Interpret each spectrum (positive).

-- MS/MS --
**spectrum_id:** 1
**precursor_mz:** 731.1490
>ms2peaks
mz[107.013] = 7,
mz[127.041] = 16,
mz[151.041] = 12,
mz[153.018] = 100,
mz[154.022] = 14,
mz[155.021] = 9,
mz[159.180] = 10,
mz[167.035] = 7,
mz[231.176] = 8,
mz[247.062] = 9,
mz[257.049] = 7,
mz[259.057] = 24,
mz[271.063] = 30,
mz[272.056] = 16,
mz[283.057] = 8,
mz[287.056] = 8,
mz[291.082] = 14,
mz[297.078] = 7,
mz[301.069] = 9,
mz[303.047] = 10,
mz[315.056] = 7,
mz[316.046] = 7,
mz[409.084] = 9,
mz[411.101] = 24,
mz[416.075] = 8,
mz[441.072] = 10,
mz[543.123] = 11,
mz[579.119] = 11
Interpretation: Best ion formula, uncertain: C37H29O16+. What was isolated is the M+2 isotope of that ion. tR 312 s.

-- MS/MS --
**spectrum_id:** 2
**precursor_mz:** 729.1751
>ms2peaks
mz[123.045] = 27,
mz[127.040] = 100 [C6H7O3+],
mz[135.043] = 15 [C8H7O2+],
mz[139.040] = 38 [C7H7O3+],
mz[148.046] = 11,
mz[151.037] = 51,
mz[153.020] = 36,
mz[163.038] = 33 [C9H7O3+],
mz[191.036] = 9,
mz[245.046] = 22,
mz[247.060] = 58 [C13H11O5+],
mz[256.024] = 10,
mz[259.057] = 9,
mz[260.063] = 10,
mz[271.062] = 29,
mz[273.073] = 14,
mz[275.054] = 22 [C14H11O6+],
mz[283.062] = 14 [C16H11O5+],
mz[287.056] = 43 [C15H11O6+],
mz[289.071] = 46 [C15H13O6+],
mz[301.066] = 14,
mz[302.081] = 11,
mz[316.049] = 12,
mz[409.096] = 32 [C15H21O13+],
mz[428.091] = 10,
mz[441.122] = 16,
mz[443.136] = 9,
mz[561.132] = 13 [C37H21O6+ loss of CH12O9]
Interpretation: Likely formula C38H32O15 ([M+H]+, ion C38H33O15+). A better scan would help confirm this. (p = 0.82). tR 450 s.

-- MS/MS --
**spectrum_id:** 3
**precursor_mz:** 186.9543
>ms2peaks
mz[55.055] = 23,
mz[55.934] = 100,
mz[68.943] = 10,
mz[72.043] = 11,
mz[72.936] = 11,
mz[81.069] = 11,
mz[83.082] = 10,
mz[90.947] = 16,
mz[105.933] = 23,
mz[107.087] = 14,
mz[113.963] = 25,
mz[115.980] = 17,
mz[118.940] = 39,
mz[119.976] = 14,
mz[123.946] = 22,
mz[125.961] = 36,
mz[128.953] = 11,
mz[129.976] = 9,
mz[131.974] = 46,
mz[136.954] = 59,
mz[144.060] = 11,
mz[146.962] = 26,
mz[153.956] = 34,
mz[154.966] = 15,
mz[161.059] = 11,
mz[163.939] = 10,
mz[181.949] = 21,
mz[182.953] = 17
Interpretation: Formula: undetermined. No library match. tR 458 s.

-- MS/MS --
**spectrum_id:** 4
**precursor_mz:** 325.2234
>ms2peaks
mz[84.080] = 27 [C5H10N+],
mz[86.096] = 32 [C5H12N+],
mz[90.999] = 14,
mz[91.055] = 100 [C7H7+],
mz[109.101] = 10 [C8H13+],
mz[131.053] = 15,
mz[214.982] = 12,
mz[227.012] = 9,
mz[233.167] = 20,
mz[241.974] = 6,
mz[250.995] = 9,
mz[260.987] = 5,
mz[270.979] = 9,
mz[274.956] = 16,
mz[284.003] = 9,
mz[301.930] = 7,
mz[307.061] = 10,
mz[325.224] = 27 [C21H29N2O+ precursor]
Interpretation: Best ion formula, uncertain: C21H29N2O+. A better scan would help confirm this. (p = 0.77). tR 539 s.

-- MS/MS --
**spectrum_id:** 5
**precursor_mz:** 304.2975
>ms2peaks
mz[58.067] = 11,
mz[65.038] = 5 [C5H5+],
mz[72.948] = 9,
mz[91.054] = 100 [C7H7+],
mz[111.871] = 8,
mz[117.044] = 5,
mz[156.876] = 11,
mz[172.867] = 10,
mz[212.239] = 15,
mz[304.300] = 67 [C21H38N+ precursor]
Interpretation: Best ion formula, uncertain: C21H38N+. A better scan would help confirm this. (p = 0.76). tR 906 s.
Chance of each structure for C21H38N [M]+: 30% Benzododecinium, CCCCCCCCCCCC[N+](C)(C)Cc1ccccc1; 4% benzyl-dodecan-2-yl-dimethylazanium, CCCCCCCCCCC(C)[N+](C)(C)Cc1ccccc1; 66% something else

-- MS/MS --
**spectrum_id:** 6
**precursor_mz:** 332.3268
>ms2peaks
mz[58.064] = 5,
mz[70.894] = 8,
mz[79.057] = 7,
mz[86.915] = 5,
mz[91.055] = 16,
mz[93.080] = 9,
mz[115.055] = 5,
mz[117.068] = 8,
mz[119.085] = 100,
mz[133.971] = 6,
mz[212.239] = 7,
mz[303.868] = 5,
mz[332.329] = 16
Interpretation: Fragments with one fitting formula: 119.085 C9H11+, 115.055 C9H7+, 91.055 C7H7+. Formula: undetermined. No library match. tR 995 s.

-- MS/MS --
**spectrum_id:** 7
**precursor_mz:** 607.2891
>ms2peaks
mz[123.041] = 7,
mz[188.019] = 8,
mz[250.971] = 9,
mz[342.164] = 9,
mz[412.151] = 10 [C26H22NO4+ loss of C10H17N3O],
mz[431.190] = 9,
mz[433.245] = 11,
mz[434.237] = 7,
mz[446.244] = 8,
mz[448.219] = 8 [C26H30N3O4+ loss of C10H9NO],
mz[461.234] = 29 [C30H29N4O+ loss of C6H10O4],
mz[473.227] = 13 [C28H31N3O4+•],
mz[475.258] = 6 [C29H35N2O4+ loss of C7H4N2O],
mz[487.236] = 9,
mz[487.269] = 7 [C29H35N4O3+ loss of C7H4O2],
mz[489.223] = 7,
mz[493.248] = 9 [C32H33N2O3+ loss of C4H6N2O2],
mz[505.084] = 8,
mz[505.220] = 7 [C31H29N4O3+ loss of C5H10O2],
mz[506.224] = 7 [C35H28N3O+ loss of CH11NO4],
mz[520.250] = 7 [C34H34NO4+ loss of C2H5N3O],
mz[536.428] = 10,
mz[546.234] = 7 [C34H32N3O4+ loss of C2H7NO],
mz[547.273] = 100 [C34H35N4O3+ loss of C2H4O2],
mz[578.242] = 12,
mz[579.303] = 7,
mz[581.316] = 9,
mz[607.288] = 41 [C36H39N4O5+ precursor]
Interpretation: Best ion formula, uncertain: C36H39N4O5+. (p = 0.57). tR 1205 s.

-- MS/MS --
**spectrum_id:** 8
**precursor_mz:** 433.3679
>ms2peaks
mz[81.068] = 6,
mz[93.961] = 8,
mz[95.086] = 6 [C7H11+],
mz[105.066] = 12,
mz[123.080] = 7 [C8H11O+],
mz[151.075] = 100 [C9H11O2+],
mz[151.122] = 14,
mz[163.107] = 7,
mz[178.098] = 5,
mz[191.109] = 14,
mz[205.122] = 6 [C13H17O2+],
mz[233.157] = 6,
mz[307.986] = 7,
mz[353.137] = 9,
mz[365.747] = 5,
mz[387.135] = 10,
mz[393.141] = 6,
mz[414.276] = 6,
mz[415.354] = 12 [C28H47O2+ loss of H2O]
Interpretation: Best ion formula, uncertain: C28H49O3+. (p = 0.55). tR 1244 s.
Chance of each structure for C28H48O3 [M+H]+: 10% 13'-Hydroxy-gamma-tocopherol, Cc1c(O)cc2c(c1C)OC(C)(CCCC(C)CCCC(C)CCCC(C)CO)CC2; 90% something else

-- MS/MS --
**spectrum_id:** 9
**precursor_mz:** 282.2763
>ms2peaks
mz[55.054] = 94 [C4H7+],
mz[57.070] = 100 [C4H9+],
mz[69.070] = 58 [C5H9+],
mz[71.084] = 30,
mz[74.878] = 9,
mz[81.069] = 43 [C6H9+],
mz[83.086] = 43 [C6H11+ loss of C12H25NO],
mz[86.061] = 13 [C4H8NO+ loss of C14H28],
mz[95.085] = 28 [C7H11+ loss of C11H25NO],
mz[97.100] = 36 [C7H13+ loss of C11H23NO],
mz[100.075] = 37 [C5H10NO+ loss of C13H26],
mz[107.085] = 29 [C8H11+ loss of C10H25NO],
mz[109.100] = 20 [C8H13+ loss of C10H23NO],
mz[111.079] = 27 [C7H11O+ loss of C11H25N],
mz[111.116] = 22 [C8H15+ loss of C10H21NO],
mz[114.091] = 60 [C6H12NO+ loss of C12H24],
mz[121.100] = 10 [C9H13+ loss of C9H23NO],
mz[125.096] = 10 [C8H13O+ loss of C10H23N],
mz[125.133] = 9 [C9H17+ loss of C9H19NO],
mz[137.133] = 16 [C10H17+ loss of C8H19NO],
mz[139.114] = 29,
mz[142.123] = 12 [C8H16NO+ loss of C10H20],
mz[145.101] = 14,
mz[155.985] = 9,
mz[177.160] = 9,
mz[181.157] = 12 [C12H21O+ loss of C6H15N],
mz[195.175] = 16 [C13H23O+ loss of C5H13N],
mz[282.280] = 54 [C18H36NO+ precursor]
Interpretation: Tentatively the lipid FA 18:1 amide (C18H35NO, [M+H]+). (p = 0.56). tR 1433 s.

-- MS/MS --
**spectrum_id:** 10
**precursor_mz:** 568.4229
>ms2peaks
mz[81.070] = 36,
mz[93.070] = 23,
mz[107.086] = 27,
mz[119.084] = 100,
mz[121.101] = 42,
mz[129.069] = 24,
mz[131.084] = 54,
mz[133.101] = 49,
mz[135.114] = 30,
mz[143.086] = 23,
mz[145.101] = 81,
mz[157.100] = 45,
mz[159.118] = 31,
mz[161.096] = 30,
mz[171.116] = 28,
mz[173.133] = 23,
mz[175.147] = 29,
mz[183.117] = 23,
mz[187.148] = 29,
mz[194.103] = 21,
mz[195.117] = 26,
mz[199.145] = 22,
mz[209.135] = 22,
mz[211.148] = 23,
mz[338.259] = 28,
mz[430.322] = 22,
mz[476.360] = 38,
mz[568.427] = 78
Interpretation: Fragments with one fitting formula: 173.133 C13H17+, 145.101 C11H13+, 143.086 C11H11+, 133.101 C10H13+, 129.069 C10H9+, 121.101 C9H13+, 107.086 C8H11+, 93.070 C7H9+, 81.070 C6H9+. Formula: undetermined. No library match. tR 1433 s.

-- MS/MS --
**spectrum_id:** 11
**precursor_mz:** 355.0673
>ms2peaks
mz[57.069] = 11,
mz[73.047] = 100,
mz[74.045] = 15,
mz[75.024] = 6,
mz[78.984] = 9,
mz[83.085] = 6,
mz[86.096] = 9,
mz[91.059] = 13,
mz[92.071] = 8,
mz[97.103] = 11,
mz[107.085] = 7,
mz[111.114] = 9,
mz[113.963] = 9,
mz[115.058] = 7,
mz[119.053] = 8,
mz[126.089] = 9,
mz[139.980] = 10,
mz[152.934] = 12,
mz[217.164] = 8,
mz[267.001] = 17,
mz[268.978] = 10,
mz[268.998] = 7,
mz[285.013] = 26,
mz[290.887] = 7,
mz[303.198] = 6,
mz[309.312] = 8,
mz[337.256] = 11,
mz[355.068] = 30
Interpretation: Reads as siloxane background ion. A better scan would help confirm this. (p = 0.91). tR 1512 s.

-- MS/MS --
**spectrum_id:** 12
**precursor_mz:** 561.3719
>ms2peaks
mz[57.070] = 10 [C4H9+],
mz[69.070] = 8 [C5H9+],
mz[71.089] = 10,
mz[73.026] = 8,
mz[83.085] = 19 [C6H11+],
mz[98.097] = 8,
mz[99.117] = 6 [C7H15+],
mz[113.106] = 13,
mz[117.031] = 19,
mz[120.997] = 9,
mz[145.030] = 15,
mz[150.017] = 7,
mz[177.055] = 100 [C10H9O3+],
mz[177.099] = 8,
mz[178.059] = 13,
mz[179.059] = 9,
mz[193.087] = 6,
mz[201.053] = 8 [C12H9O3+],
mz[247.202] = 6,
mz[247.243] = 5 [C18H31+],
mz[257.950] = 7,
mz[259.142] = 5,
mz[307.212] = 6 [C15H31O6+],
mz[325.361] = 5,
mz[373.147] = 12,
mz[379.815] = 5,
mz[524.957] = 8,
mz[561.377] = 24 [C33H53O7+ precursor]
Interpretation: Tentatively COc1cc(C=CC(=O)OCC2COC(=O)CCCCCCCCCCCCCCCCCCCO2)ccc1O (C33H52O7, [M+H]+). A better scan would help confirm this. (p = 0.69). tR 1534 s.
Chance of each structure for C33H52O7 [M+H]+: 69% COc1cc(C=CC(=O)OCC2COC(=O)CCCCCCCCCCCCCCCCCCCO2)ccc1O; 31% something else

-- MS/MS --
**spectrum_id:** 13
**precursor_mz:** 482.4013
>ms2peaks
mz[45.007] = 9,
mz[45.035] = 17 [C2H5O+],
mz[55.055] = 12 [C4H7+],
mz[69.070] = 11 [C5H9+],
mz[89.059] = 48,
mz[90.065] = 8,
mz[95.083] = 8,
mz[105.070] = 12 [C8H9+],
mz[123.116] = 11 [C9H15+],
mz[127.075] = 10 [C7H11O2+],
mz[128.077] = 13,
mz[133.088] = 15,
mz[162.998] = 8,
mz[164.152] = 12,
mz[183.063] = 10,
mz[193.032] = 8,
mz[215.074] = 11,
mz[262.934] = 11,
mz[269.798] = 8,
mz[281.796] = 8,
mz[283.174] = 100 [C12H27O7+ loss of C13H29N],
mz[314.828] = 8,
mz[323.178] = 8,
mz[368.873] = 9,
mz[417.408] = 8,
mz[420.850] = 9,
mz[480.439] = 11,
mz[482.399] = 9 [C25H56NO7+ precursor]
Interpretation: Best ion formula, uncertain: C25H56NO7+. The call may need more than this one scan. (p = 0.69). tR 1563 s.
Chance of each structure for C25H52O7 [M+NH4]+: 16% CCCCCCCCCCCCCOCCOCCOCCOCCOCCOCCO; 6% CCCCCCCCCCCC(C)OCCOCCOCCOCCOCCOCCO (in silico); 78% something else

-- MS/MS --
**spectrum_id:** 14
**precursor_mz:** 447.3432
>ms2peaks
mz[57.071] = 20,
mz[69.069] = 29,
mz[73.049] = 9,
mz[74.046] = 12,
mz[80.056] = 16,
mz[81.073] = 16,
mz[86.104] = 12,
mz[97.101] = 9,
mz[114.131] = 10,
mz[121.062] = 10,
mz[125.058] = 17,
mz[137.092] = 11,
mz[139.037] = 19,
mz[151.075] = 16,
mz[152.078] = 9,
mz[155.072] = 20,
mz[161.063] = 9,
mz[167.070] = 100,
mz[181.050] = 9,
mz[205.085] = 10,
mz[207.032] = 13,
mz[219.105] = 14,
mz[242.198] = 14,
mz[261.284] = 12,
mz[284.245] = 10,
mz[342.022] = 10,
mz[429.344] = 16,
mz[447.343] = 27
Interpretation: The ion is C28H47O4+. A better scan would help confirm this. tR 1584 s.

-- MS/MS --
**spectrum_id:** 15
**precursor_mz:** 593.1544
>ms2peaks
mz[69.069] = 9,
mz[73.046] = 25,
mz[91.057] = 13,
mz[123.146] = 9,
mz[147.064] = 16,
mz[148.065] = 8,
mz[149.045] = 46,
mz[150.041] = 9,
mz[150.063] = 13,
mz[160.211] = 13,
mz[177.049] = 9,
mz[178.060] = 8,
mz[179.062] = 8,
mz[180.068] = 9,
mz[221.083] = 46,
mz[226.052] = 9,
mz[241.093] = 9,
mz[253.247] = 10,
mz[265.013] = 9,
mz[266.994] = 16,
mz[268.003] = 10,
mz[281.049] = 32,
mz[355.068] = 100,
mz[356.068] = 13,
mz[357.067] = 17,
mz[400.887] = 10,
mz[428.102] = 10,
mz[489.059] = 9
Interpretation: Fragments with one fitting formula: 69.069 C5H9+. Formula: undetermined. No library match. tR 1611 s.

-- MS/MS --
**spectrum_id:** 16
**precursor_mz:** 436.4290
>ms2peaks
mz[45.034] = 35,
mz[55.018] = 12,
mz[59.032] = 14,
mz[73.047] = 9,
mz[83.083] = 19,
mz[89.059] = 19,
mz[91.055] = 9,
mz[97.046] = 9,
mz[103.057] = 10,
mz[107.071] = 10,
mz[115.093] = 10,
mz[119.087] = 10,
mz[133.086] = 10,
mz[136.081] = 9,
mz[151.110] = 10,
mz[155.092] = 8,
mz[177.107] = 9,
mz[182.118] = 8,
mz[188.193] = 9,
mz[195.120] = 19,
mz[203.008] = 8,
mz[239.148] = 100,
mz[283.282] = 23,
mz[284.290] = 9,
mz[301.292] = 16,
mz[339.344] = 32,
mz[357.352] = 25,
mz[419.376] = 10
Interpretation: Fragments with one fitting formula: 91.055 C7H7+, 89.059 C4H9O2+, 55.018 C3H3O+, 45.034 C2H5O+. Formula: undetermined. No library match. tR 1623 s.

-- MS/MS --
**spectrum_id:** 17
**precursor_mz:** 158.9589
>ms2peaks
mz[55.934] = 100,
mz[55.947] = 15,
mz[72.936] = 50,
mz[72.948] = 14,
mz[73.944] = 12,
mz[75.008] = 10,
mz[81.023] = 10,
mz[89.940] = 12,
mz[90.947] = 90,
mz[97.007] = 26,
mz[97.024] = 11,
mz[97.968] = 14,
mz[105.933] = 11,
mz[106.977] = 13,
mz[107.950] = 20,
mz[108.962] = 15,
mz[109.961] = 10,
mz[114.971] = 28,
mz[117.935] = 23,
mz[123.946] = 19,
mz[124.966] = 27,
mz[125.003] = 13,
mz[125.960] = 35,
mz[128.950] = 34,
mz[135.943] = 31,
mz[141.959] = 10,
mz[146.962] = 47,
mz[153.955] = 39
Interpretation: Reads as inorganic or metal-containing ion. (p = 0.80). tR 1741 s.

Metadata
Species: Nepenthes x ventrata
MS platform: Bruker Daltonics maXis series
Preparation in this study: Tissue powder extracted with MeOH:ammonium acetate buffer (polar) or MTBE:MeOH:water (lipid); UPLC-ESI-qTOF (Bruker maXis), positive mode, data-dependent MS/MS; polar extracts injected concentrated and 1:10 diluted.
Method: diluted 1:10 injection, positive mode
Material: leaf blade
Extract: polar (methanol buffer)
Time: 72 h
Treatment: untreated (no prey)
Study: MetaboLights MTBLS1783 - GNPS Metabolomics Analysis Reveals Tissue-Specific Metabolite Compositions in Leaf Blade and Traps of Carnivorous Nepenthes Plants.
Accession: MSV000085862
